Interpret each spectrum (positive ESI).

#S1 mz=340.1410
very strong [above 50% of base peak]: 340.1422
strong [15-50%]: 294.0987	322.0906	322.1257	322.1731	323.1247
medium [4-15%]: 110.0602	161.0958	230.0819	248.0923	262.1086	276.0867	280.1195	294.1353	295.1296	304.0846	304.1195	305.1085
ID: Ion formula probably C16H22NO7+. Confidence 0.88. Eluted at 114 s.
Peak assignments: 340.1422 = C16H22NO7+ (precursor) | 304.1195 = C16H18NO5+ (loss of 2 H2O) | 294.0987 = C14H16NO6+ (loss of C2H6O) | 280.1195 = C14H18NO5+ (loss of C2H4O2) | 276.0867 = C14H14NO5+ (loss of C2H8O2) | 262.1086 = C14H16NO4+ (loss of C2H6O3) | 248.0923 = C13H14NO4+ (loss of C3H8O3) | 230.0819 = C13H12NO3+ | 161.0958 = C11H13O+ | 110.0602 = C6H8NO+

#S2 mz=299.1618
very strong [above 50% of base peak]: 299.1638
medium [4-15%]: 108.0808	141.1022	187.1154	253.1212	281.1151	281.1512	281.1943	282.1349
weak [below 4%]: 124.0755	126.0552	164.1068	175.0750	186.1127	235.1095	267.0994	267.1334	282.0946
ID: Neutral losses: NH3 to 282.1349, H2O to 281.1512, C2H6O to 253.1212. Small ions: 141.1022 C7H13N2O+, 126.0552 C6H8NO2+, 108.0808 C7H10N+. Eluted at 117 s.

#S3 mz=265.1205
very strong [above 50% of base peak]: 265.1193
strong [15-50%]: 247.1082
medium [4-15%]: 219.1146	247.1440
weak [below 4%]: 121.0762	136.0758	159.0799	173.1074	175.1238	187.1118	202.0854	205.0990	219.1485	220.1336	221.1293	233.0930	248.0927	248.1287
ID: Neutral losses: CH2O2 to 219.1146, C2H4O2 to 205.0990. Small ions: 173.1074 C11H13N2+, 121.0762 C7H9N2+. Eluted at 118 s.

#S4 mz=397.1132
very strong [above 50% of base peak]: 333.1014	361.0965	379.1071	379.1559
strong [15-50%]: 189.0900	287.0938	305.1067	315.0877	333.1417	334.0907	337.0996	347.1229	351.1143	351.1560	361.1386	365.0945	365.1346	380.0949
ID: Ion formula probably C18H21O10+. Eluted at 119 s.

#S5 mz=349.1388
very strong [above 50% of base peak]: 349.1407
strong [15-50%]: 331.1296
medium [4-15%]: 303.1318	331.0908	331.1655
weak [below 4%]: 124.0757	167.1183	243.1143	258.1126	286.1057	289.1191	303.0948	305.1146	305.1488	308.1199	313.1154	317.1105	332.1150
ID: Ion formula probably C17H21N2O6+. Eluted at 119 s.

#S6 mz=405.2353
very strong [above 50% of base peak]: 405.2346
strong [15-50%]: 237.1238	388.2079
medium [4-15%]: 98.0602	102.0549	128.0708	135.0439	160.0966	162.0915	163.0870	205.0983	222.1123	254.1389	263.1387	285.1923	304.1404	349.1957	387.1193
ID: Candidate ion formulas, none certain: C17H33N4O7+, score 0.53; C20H34N2NaO5+, score 0.42. The first would be C17H32N4O7 as [M+H]+. Under C17H33N4O7+: fragment formulas: 388.2079 C17H30N3O7+, 349.1957 C15H29N2O7+, 304.1404 C13H22NO7+, 285.1923 C13H25N4O3+, 263.1387 C14H19N2O3+, 254.1389 C13H20NO4+, 222.1123 C12H16NO3+, 163.0870 C9H11N2O+, 162.0915 C10H12NO+, 160.0966 C7H14NO3+, 135.0439 C8H7O2+, 128.0708 C6H10NO2+, 102.0549 C4H8NO2+, 98.0602 C5H8NO+. Neutral losses: NH3 to 388.2079. Eluted at 121 s.

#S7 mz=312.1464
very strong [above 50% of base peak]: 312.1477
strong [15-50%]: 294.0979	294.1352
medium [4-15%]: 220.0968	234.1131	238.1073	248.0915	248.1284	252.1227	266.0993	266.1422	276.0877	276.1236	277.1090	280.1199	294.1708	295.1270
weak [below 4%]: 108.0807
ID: C15H22NO6+; most likely C15H21NO6 as [M+H]+. No structure assigned. Confidence 0.87. Eluted at 122 s.
Ranked candidates for C15H21NO6 [M+H]+: Domoic acid, CC(=CC=CC(C)C(=O)O)C1CNC(C(=O)O)C1CC(=O)O: 0.38 | something else: 0.62
Peak assignments: 312.1477 = C15H22NO6+ (precursor) | 294.1352 = C15H20NO5+ (loss of H2O) | 276.1236 = C15H18NO4+ (loss of 2 H2O) | 252.1227 = C13H18NO4+ (loss of C2H4O2) | 248.1284 = C14H18NO3+ (loss of CH2O2 + H2O) | 248.0915 = C13H14NO4+ (loss of C2H8O2) | 238.1073 = C12H16NO4+ (loss of C3H6O2) | 234.1131 = C13H16NO3+ (loss of C2H6O3) | 220.0968 = C12H14NO3+ (loss of C3H8O3) | 108.0807 = C7H10N+

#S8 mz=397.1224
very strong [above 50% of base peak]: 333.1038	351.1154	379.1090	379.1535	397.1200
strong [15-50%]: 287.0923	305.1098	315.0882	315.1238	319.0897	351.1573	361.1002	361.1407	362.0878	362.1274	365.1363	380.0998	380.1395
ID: Neutral losses: 2 H2O to 361.1002. Eluted at 122 s.

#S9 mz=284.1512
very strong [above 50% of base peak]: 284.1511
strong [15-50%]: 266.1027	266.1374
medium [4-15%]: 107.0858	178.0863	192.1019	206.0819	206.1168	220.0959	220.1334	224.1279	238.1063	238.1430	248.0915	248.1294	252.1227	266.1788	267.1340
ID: Neutral losses: 2 H2O to 248.1294. Small ions: 107.0858 C8H11+. Eluted at 125 s.

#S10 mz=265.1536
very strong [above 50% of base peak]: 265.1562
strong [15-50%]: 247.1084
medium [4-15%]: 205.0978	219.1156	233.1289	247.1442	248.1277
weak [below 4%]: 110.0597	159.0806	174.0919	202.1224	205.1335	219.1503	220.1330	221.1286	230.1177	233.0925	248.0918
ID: The ion is C14H21N2O3+. Confidence 0.97. Eluted at 126 s.
Peak assignments: 265.1562 = C14H21N2O3+ (precursor) | 248.1277 = C14H18NO3+ (loss of NH3) | 247.1442 = C14H19N2O2+ (loss of H2O) | 233.1289 = C13H17N2O2+ (loss of CH4O) | 230.1177 = C14H16NO2+ (loss of H2O + NH3) | 221.1286 = C12H17N2O2+ (loss of C2H4O) | 220.1330 = C13H18NO2+ (loss of CH3NO) | 219.1503 = C13H19N2O+ (loss of CH2O2) | 205.1335 = C12H17N2O+ (loss of C2H4O2) | 205.0978 = C11H13N2O2+ (loss of C3H8O) | 202.1224 = C13H16NO+ (loss of CH5NO2) | 174.0919 = C11H12NO+ (loss of C3H9NO2) | 159.0806 = C11H11O+ | 110.0597 = C6H8NO+

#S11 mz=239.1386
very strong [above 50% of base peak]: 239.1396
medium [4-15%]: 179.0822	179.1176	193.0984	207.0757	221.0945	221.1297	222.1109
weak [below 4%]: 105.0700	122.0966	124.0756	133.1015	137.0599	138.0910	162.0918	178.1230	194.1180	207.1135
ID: Ion formula probably C12H19N2O3+. Confidence 0.81. Eluted at 126 s.
Peak assignments: 239.1396 = C12H19N2O3+ (precursor) | 207.1135 = C11H15N2O2+ (loss of CH4O) | 194.1180 = C11H16NO2+ (loss of CH3NO) | 179.1176 = C10H15N2O+ (loss of C2H4O2) | 179.0822 = C9H11N2O2+ (loss of C3H8O) | 178.1230 = C11H16NO+ (loss of CH3NO2) | 162.0918 = C10H12NO+ (loss of C2H7NO2) | 138.0910 = C8H12NO+ | 137.0599 = C8H9O2+ | 133.1015 = C10H13+ | 124.0756 = C7H10NO+ | 122.0966 = C8H12N+ | 105.0700 = C8H9+

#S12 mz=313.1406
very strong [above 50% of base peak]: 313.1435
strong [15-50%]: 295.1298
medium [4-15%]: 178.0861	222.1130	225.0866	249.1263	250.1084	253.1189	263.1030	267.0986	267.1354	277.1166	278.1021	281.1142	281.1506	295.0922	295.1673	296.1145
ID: Neutral losses: NH3 to 296.1145, H2O to 295.1298, CH2O2 to 267.1354, C2H6O to 267.0986. Eluted at 127 s.

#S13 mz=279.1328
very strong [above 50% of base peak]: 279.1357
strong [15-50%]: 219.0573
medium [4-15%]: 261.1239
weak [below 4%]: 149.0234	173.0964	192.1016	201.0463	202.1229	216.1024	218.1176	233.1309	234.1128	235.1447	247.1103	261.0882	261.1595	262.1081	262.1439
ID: Ion formula probably C14H19N2O4+. This ion alone may not settle the call. Eluted at 127 s.

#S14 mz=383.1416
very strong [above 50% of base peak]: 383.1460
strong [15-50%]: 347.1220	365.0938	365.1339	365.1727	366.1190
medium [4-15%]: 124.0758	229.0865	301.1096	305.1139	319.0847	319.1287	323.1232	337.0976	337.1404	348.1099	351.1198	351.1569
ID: Neutral losses: 2 H2O to 347.1220. Small ions: 124.0758 C7H10NO+. Eluted at 128 s.

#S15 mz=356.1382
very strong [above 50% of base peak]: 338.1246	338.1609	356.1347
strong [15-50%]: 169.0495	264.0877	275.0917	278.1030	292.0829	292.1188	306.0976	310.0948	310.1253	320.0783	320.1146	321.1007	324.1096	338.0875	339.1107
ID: Neutral losses: NH3 to 339.1107, H2O + NH3 to 321.1007. Eluted at 130 s.

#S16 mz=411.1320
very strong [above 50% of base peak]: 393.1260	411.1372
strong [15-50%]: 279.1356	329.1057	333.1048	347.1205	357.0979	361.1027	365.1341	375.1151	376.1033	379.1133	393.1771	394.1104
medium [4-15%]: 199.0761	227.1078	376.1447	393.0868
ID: Not annotated. Eluted at 131 s.

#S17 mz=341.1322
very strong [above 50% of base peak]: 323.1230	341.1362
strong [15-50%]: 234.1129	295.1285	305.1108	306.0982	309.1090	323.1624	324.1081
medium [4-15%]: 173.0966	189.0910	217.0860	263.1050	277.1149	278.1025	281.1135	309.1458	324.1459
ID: Reads as metal adduct ion. Confidence 0.56. Eluted at 131 s.

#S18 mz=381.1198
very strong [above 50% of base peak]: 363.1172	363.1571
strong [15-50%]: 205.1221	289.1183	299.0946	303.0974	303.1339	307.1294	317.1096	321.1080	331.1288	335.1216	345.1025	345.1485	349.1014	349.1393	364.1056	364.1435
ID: Not annotated. Eluted at 132 s.

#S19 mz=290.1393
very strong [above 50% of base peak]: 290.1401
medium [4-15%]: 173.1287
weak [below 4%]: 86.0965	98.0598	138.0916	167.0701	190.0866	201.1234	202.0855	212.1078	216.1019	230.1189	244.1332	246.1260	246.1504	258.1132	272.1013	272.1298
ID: Ion formula probably C16H20NO4+. Eluted at 132 s.

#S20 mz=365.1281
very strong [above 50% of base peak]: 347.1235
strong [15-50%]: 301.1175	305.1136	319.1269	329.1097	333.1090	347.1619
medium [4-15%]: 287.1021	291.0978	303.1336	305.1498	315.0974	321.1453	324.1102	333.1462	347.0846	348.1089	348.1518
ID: No annotation. Eluted at 132 s.

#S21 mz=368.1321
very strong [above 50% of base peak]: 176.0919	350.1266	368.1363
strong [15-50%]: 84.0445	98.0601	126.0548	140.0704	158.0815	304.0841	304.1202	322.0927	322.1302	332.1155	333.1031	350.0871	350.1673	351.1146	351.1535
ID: Small ions: 158.0815 C7H12NO3+, 98.0601 C5H8NO+, 84.0445 C4H6NO+. Commonly read as 84.0445 (glutamate or glutamine fragment), though other structures fit. Eluted at 133 s.

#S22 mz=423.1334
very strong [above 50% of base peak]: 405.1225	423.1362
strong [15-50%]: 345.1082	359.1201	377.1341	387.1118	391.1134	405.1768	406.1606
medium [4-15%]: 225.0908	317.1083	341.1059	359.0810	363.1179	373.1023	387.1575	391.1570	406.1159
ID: Ion formula probably C23H20FN2O5+. A better scan would help confirm this. Eluted at 133 s.

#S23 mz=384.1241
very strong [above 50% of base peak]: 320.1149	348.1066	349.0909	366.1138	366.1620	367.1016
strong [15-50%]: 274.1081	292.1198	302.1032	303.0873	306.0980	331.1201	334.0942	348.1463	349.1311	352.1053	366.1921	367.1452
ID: Neutral losses: H2O to 366.1138, HCl to 348.1463. Eluted at 134 s.

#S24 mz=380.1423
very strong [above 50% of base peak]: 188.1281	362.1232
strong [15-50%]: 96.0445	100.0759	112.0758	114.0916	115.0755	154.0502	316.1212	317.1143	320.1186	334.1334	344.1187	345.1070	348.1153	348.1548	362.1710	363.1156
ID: Neutral losses: NH3 to 363.1156, CH4O to 348.1153. Small ions: 154.0502 C7H8NO3+, 115.0755 C6H11O2+, 114.0916 C6H12NO+, 112.0758 C6H10NO+, 100.0759 C5H10NO+, 96.0445 C5H6NO+. Eluted at 134 s.

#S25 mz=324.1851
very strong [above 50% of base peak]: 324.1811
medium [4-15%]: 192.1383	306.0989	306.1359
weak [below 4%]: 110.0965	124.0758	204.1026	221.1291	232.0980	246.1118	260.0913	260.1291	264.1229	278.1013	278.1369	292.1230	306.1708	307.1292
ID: Small ions: 124.0758 C7H10NO+, 110.0965 C7H12N+. Eluted at 134 s.

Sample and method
Source given for the study: environmental samples
Instrument: Q Exactive
Sample: material: dissolved organic matter from seawater (PPL extract); method: C18 reverse phase, Q Exactive, positive ESI; setting: Station M; extract: solid phase extraction (PPL), methanol
Study: Lab ETNP 2017 and 2018
